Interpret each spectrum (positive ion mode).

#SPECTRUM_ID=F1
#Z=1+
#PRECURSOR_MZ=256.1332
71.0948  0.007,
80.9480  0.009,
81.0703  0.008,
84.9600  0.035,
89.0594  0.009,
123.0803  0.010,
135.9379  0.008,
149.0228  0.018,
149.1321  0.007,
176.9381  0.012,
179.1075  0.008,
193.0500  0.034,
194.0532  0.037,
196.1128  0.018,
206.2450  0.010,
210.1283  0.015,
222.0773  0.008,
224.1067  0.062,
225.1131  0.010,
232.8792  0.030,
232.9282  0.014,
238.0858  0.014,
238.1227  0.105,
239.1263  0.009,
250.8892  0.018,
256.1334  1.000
Ion C16H18NO2+, likely [M+H]+ of C16H17NO2; structure open. tR 2.2 min.

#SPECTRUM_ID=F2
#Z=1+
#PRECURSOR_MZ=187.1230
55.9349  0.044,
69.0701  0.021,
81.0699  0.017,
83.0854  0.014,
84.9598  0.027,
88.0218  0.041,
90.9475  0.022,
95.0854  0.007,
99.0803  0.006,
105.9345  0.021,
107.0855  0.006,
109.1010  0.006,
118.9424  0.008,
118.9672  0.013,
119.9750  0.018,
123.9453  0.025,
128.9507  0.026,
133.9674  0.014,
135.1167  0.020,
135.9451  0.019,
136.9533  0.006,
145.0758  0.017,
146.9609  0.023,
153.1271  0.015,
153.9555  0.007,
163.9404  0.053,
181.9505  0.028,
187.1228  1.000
Mass differences fit C3H6 to 145.0758. Fragments with one fitting formula: 145.0758 C9H9N2+, 109.1010 C8H13+, 107.0855 C8H11+, 95.0854 C7H11+, 83.0854 C6H11+, 81.0699 C6H9+. tR 2.3 min.

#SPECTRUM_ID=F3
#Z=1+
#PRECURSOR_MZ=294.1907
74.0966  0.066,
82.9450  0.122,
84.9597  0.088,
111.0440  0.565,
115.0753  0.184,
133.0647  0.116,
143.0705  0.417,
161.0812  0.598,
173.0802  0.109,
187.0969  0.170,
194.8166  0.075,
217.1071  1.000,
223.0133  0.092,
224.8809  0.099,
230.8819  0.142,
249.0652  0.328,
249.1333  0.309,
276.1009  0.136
Ion C13H28NO6+, likely [M+NH4]+ of C13H24O6; structure open. tR 2.2 min.
Peaks: 111.0440 = C6H7O2+; 115.0753 = C6H11O2+; 133.0647 = C9H9O+; 143.0705 = C7H11O3+; 161.0812 = C7H13O4+; 217.1071 = C10H17O5+ (C3H11NO lost); 249.1333 = C11H21O6+ (C2H7N lost)

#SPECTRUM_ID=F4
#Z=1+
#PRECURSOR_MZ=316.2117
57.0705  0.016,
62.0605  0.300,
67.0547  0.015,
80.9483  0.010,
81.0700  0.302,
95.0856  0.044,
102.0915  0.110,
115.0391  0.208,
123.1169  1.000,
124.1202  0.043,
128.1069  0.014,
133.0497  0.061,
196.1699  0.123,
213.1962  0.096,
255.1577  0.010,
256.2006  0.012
Ion C16H30NO5+, likely [M+H]+ of C16H29NO5; structure open. tR 2.3 min.
Ranked candidates for C16H29NO5 [M+H]+: COC(=O)CCC(=O)OC1CC(C)(C)N(CCO)C(C)(C)C1 (in silico) (0.16); COC(=O)CCC(=O)OCCN1C(C)(C)CC(O)CC1(C)C (0.06); something else (0.78)
Peaks: 62.0605 = C2H8NO+; 81.0700 = C6H9+; 95.0856 = C7H11+; 102.0915 = C5H12NO+; 115.0391 = C5H7O3+; 123.1169 = C9H15+; 133.0497 = C5H9O4+; 196.1699 = C12H22NO+

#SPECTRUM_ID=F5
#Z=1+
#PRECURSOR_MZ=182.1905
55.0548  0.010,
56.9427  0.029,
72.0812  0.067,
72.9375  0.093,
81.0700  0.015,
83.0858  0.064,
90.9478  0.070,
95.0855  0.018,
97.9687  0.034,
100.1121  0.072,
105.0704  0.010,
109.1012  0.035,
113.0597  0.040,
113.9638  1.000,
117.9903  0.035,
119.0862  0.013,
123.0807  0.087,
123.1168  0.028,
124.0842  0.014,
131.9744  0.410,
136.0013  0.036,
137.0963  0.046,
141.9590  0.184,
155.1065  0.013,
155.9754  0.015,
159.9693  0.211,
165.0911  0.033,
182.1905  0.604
Ion formula C12H24N+; adduct and structure open. Much of the strong signal is not assigned to this ion. tR 2.2 min.

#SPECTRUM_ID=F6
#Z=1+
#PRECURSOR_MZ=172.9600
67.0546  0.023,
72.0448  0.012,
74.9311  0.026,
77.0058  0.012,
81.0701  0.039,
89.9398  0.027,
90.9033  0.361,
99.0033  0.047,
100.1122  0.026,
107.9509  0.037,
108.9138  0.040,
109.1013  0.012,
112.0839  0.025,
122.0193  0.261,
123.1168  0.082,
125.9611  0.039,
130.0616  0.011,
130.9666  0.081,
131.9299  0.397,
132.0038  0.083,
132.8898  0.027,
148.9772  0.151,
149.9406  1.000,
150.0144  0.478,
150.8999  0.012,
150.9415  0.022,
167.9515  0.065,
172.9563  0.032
Likely inorganic or metal-containing ion. tR 2.2 min.

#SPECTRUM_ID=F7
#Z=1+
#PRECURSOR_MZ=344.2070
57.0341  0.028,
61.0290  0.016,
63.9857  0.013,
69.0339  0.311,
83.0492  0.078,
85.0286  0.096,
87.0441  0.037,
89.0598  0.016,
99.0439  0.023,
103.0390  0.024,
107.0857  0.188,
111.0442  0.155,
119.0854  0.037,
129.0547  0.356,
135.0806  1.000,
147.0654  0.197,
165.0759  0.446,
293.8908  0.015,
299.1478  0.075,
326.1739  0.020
Tentative composition C17H30NO6+. tR 2.3 min.
Peaks: 69.0339 = C4H5O+; 83.0492 = C5H7O+; 85.0286 = C4H5O2+; 107.0857 = C8H11+; 111.0442 = C6H7O2+; 129.0547 = C6H9O3+; 135.0806 = C9H11O+; 147.0654 = C6H11O4+; 165.0759 = C6H13O5+; 299.1478 = C15H23O6+ (C2H7N lost)

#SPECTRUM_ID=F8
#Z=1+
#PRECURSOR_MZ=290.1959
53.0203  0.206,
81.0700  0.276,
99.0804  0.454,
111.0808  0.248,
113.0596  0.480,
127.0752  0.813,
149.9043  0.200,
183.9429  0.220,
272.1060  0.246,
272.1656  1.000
Ion C14H28NO5+, likely [M+NH4]+ of C14H24O5; structure open. This scan alone may not settle the call. tR 2.3 min.
Peaks: 81.0700 = C6H9+; 99.0804 = C6H11O+; 111.0808 = C7H11O+; 113.0596 = C6H9O2+; 127.0752 = C7H11O2+

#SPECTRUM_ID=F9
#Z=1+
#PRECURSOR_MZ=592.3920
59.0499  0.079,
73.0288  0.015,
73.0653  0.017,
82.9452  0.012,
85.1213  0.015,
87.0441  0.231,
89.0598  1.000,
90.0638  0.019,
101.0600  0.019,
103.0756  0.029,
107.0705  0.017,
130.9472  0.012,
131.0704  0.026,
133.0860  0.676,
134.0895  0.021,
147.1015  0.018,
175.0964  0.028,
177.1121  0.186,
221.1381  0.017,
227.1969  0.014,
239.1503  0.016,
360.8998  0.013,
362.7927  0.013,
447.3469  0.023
Ion C26H58NO13+, likely [M+NH4]+ of C26H54O13; structure open. tR 2.3 min.
Ranked candidates for C26H54O13 [M+NH4]+: CCOCCOCCOCCOCCOCCOCCOCCOCCOCCOCCOCCOCCO (0.43); OCCOCCOCCOCCOCCOCCCCOCCOCCOCCOCCOCCOCCO (0.05); something else (0.52)
Peaks: 59.0499 = C3H7O+; 87.0441 = C4H7O2+; 89.0598 = C4H9O2+; 133.0860 = C6H13O3+; 177.1121 = C8H17O4+

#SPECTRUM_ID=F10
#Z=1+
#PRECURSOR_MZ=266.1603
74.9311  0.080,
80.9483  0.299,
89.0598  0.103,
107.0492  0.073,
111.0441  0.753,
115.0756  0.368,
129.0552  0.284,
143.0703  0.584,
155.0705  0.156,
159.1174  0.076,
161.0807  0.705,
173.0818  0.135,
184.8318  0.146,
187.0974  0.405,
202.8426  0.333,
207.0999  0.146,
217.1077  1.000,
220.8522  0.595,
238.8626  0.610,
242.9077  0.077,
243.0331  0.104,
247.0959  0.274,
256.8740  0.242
Fragments with one fitting formula: 89.0598 C4H9O2+. Tentative formulas, best first: C11H24NO6+, score 0.25. tR 2.2 min.

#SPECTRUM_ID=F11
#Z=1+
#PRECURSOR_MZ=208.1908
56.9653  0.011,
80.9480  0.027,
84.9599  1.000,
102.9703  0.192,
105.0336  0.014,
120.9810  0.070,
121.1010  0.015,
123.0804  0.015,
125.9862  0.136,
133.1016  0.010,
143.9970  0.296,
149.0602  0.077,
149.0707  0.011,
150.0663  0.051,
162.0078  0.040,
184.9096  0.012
Tentative composition C10H26NO3+. This spectrum alone may not be enough to confirm it. Much of the strong signal is not assigned to this ion. tR 2.2 min.

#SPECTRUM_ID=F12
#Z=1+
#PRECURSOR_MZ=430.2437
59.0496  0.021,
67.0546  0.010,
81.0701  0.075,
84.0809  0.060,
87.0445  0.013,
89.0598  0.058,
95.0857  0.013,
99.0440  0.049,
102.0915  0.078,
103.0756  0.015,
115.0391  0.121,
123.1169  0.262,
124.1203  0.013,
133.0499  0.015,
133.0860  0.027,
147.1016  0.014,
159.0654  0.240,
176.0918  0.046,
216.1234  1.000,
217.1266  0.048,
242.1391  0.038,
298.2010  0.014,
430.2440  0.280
Likely COC(=O)CCC(=O)OCCN1C(C)(C)CC(OC(=O)CCC(=O)OC)CC1(C)C (C21H35NO8, [M+H]+). tR 2.2 min.
Ranked candidates for C21H35NO8 [M+H]+: COC(=O)CCC(=O)OCCN1C(C)(C)CC(OC(=O)CCC(=O)OC)CC1(C)C (0.78); something else (0.22)
Peaks: 81.0701 = C6H9+; 84.0809 = C5H10N+ tetrahydropyridinium (piperidine type); 89.0598 = C4H9O2+ from *CCC(=O)OC; 99.0440 = C5H7O2+; 102.0915 = C5H12NO+; 115.0391 = C5H7O3+ from *C(=O)CCC(=O)OC; 123.1169 = C9H15+; 159.0654 = C7H11O4+ from *CCOC(=O)CCC(=O)OC; 176.0918 = C7H14NO4+; 216.1234 = C10H18NO4+; 430.2440 = C21H36NO8+ (precursor)

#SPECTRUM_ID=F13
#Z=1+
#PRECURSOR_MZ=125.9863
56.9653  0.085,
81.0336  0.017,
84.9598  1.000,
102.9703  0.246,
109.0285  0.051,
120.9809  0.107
Probably not a sample metabolite as such: calcium adduct ion, CaC3H4NO2+. tR 2.2 min.

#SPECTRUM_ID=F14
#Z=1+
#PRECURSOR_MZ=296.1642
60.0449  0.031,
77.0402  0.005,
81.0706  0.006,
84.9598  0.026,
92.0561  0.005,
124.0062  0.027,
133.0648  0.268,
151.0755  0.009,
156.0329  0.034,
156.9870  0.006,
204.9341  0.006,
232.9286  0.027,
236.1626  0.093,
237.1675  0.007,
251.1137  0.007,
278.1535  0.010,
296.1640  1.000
Tentative composition C19H22NO2+. This ion alone may not settle the call. tR 2.3 min.
Peaks: 133.0648 = C9H9O+; 296.1640 = C19H22NO2+ (precursor)

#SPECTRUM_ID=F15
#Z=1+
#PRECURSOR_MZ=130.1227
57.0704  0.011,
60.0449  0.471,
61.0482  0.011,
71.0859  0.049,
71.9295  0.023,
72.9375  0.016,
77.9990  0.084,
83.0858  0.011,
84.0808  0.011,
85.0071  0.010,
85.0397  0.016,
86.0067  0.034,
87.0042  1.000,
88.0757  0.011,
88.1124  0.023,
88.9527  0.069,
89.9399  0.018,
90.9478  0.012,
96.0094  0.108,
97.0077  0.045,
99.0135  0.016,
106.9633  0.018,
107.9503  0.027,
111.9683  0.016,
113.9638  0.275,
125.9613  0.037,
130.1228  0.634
Tentative composition C7H16NO+. Much of the strong signal is not assigned to this ion. tR 2.2 min.

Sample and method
Source given for the study: environmental samples
Instrument: Q Exactive
Preparation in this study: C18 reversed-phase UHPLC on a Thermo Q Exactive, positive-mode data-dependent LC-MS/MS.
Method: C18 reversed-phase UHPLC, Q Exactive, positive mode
Data set: EMP 500 Metabolomics
Accession: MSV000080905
